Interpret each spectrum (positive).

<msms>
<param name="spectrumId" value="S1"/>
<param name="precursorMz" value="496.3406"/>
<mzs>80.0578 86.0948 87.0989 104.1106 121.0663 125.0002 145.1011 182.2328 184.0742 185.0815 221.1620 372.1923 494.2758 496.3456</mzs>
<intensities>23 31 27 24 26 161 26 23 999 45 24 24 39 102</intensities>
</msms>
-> Composition C24H51NO7P+; not identified further. Likely class: Glycerophospholipids. A better scan would help confirm this. RT 5.1 min.
Peaks: 125.0002: C2H6O4P+; 184.0742: C5H15NO4P+; 185.0815: C9H13O4+; 496.3456: C24H51NO7P+ (precursor)

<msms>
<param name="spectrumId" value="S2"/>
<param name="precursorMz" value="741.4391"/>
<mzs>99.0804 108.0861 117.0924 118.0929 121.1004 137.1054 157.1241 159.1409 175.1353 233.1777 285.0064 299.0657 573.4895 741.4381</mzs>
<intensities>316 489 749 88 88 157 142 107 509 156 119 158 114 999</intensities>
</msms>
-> Small ions: 117.0924 C6H13O2+. RT 9.5 min.

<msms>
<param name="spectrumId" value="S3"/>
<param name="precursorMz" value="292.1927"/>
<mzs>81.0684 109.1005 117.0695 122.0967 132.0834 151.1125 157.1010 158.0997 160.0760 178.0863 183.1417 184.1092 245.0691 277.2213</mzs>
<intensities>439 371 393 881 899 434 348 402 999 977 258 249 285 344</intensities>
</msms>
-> Small ions: 122.0967 C8H12N+. RT 4.8 min.

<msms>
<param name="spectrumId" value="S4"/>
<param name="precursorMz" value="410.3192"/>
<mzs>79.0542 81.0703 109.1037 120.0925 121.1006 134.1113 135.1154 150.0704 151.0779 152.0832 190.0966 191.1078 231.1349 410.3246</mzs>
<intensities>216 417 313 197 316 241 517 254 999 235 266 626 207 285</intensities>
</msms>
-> Small ions: 81.0703 C6H9+, 79.0542 C6H7+. RT 8.3 min.

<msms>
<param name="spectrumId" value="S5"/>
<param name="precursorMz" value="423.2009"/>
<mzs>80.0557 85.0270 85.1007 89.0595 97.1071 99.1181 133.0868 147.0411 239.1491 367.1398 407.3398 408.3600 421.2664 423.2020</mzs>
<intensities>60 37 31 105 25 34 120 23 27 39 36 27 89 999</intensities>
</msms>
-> Best ion formula, uncertain: C20H32NaO8+. RT 5.7 min.

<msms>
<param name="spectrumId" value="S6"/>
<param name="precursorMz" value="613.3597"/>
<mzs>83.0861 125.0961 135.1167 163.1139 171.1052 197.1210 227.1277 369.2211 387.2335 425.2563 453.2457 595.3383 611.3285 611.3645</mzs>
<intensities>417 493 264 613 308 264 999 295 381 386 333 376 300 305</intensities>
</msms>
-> Small ions: 83.0861 C6H11+. RT 4.8 min.

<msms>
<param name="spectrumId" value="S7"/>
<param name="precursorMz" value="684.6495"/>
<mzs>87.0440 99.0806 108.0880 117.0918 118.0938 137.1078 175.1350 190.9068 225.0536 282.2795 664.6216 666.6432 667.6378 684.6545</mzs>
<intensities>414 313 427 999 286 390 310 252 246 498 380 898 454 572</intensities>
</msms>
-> Best ion formula, uncertain: C42H86NO5+. A better scan would help confirm this. RT 9.1 min.

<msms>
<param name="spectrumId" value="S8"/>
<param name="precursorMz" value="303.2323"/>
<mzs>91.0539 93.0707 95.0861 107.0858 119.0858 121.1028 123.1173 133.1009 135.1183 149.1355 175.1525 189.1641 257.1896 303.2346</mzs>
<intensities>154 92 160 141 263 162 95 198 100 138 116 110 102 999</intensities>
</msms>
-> Composition C20H31O2+; not identified further. RT 6.4 min.

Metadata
Organism: Homo sapiens
Acquired on: maXis
Sample metadata: cesarean delivery: No; clinical group: rotavirus vaccine responder; extract: 90% ethanol; material: stool; treatment: antibiotic use: Never
Study: CMI - UVA Fecal Metabolomics Rotavirus Dataset
Keywords: CMI, GNPS, Fecal, Metabolomics
